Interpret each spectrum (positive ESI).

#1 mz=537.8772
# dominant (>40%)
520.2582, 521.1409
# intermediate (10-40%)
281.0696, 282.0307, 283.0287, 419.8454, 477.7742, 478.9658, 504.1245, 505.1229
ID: Likely inorganic or metal-containing ion. This scan alone may not settle the call. Retention 79.6 min.

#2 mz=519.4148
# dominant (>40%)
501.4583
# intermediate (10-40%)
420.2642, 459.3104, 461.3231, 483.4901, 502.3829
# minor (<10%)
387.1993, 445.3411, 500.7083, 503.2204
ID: Best ion formula, uncertain: C31H55N2O4+. Much of the strong signal is not assigned to this ion. Retention 80.0 min.

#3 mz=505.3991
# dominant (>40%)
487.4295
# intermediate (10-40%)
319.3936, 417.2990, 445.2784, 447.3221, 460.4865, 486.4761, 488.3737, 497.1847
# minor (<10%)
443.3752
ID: Best ion formula, uncertain: C30H53N2O4+. Retention 80.4 min.

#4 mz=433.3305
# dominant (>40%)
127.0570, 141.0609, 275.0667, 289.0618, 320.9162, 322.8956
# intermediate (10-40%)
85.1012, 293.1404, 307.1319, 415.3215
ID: Best ion formula, uncertain: C27H45O4+. Much of the strong signal is not assigned to this ion. Retention 80.4 min.

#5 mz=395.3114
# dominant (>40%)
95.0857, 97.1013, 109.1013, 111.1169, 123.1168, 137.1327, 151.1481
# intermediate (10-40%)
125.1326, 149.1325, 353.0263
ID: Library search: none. Formula: undetermined. Fragments with one fitting formula: 151.1481 C11H19+, 149.1325 C11H17+, 137.1327 C10H17+, 125.1326 C9H17+, 123.1168 C9H15+, 111.1169 C8H15+, 109.1013 C8H13+, 97.1013 C7H13+, 95.0857 C7H11+. Retention 81.1 min.

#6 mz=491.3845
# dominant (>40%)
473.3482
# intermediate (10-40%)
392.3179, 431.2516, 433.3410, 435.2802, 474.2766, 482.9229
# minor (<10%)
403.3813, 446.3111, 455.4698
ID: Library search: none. Tentative formulas, best first: C29H51N2O4+ (36% of fragment height). Retention 81.1 min.

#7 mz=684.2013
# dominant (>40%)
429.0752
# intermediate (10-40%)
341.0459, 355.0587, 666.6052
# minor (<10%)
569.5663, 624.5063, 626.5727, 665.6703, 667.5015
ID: Likely siloxane background ion. This scan alone may not settle the call. Retention 82.1 min.

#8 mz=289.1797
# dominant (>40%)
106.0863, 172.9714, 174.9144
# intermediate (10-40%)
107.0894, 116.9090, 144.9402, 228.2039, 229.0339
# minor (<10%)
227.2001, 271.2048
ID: Best ion formula, uncertain: C18H25O3+. The call may need more than this one scan. Much of the strong signal is not assigned to this ion. Retention 82.7 min.

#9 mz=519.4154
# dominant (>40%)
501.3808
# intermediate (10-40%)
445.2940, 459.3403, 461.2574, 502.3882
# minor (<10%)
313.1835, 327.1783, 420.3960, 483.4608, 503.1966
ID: Best ion formula, uncertain: C31H55N2O4+. Retention 82.9 min.
Peak formulas, by exact mass: 501.3808 C31H51NO4+•; 502.3882 C31H52NO4+

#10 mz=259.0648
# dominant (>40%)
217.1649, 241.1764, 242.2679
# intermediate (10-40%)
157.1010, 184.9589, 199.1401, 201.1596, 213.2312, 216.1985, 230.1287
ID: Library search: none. Formula: undetermined. Retention 85.4 min.

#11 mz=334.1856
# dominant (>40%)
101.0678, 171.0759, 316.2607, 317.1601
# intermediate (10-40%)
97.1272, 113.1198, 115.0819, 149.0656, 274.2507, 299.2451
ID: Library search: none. Formula: undetermined. Mass differences fit NH3 to 317.1601. Fragments with one fitting formula: 171.0759 C7H11N2O3+. Retention 85.8 min.

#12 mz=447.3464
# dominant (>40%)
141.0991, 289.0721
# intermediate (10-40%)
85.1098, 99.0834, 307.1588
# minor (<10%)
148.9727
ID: Best ion formula, uncertain: C28H47O4+. Much of the strong signal is not assigned to this ion. Retention 86.1 min.

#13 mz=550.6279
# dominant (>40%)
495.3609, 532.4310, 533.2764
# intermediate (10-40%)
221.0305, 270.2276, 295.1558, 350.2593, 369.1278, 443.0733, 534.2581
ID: Best ion formula, uncertain: C38H80N+. Retention 87.1 min.

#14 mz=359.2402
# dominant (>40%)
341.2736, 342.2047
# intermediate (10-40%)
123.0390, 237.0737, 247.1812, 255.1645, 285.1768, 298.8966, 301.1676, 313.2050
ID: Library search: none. Formula: undetermined. Retention 88.9 min.

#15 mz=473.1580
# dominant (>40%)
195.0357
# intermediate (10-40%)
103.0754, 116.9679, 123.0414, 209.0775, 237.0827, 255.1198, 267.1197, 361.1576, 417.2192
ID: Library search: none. Formula: undetermined. Fragments with one fitting formula: 103.0754 C5H11O2+. Retention 89.0 min.

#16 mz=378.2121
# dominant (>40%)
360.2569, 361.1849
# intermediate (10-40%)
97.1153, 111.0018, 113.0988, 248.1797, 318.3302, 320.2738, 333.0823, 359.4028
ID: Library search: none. Formula: undetermined. Mass differences fit NH3 to 361.1849. Retention 89.2 min.

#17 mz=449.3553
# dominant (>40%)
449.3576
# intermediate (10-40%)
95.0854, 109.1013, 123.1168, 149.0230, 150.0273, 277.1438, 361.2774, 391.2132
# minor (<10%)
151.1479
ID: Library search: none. Formula: undetermined. Fragments with one fitting formula: 151.1479 C11H19+, 123.1168 C9H15+, 109.1013 C8H13+, 95.0854 C7H11+. Retention 89.8 min.

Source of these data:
Organism or sample type: Mus musculus
MS platform: LTQ Orbitrap Velos Pro
Method: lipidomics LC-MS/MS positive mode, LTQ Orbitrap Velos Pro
Material: lung
Time: 4 days
Title: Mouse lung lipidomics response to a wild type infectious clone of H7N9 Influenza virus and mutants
